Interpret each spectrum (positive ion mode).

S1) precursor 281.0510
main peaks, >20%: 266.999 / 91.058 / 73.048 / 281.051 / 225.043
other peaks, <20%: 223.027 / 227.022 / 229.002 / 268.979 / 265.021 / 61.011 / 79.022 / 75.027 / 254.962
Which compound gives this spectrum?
Reads as siloxane background ion. RT 0.0 min.

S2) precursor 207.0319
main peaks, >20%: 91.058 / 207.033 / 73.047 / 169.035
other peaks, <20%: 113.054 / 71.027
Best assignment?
Reads as metal adduct ion. A better scan would help confirm this. RT 0.0 min.

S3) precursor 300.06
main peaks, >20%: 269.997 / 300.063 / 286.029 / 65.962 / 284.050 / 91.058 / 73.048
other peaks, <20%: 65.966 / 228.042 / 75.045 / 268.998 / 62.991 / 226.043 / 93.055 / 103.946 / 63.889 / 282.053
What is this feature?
Formula: undetermined. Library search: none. RT 0.0 min.

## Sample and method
Mass spectrometer: Q Exactive Plus
Preparation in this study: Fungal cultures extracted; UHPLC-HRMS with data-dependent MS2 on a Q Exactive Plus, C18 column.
Run type: medium control
Method: UHPLC-HRMS ddMS2 C18 Q Exactive Plus
Title: environmental fungi dataset 01
Repository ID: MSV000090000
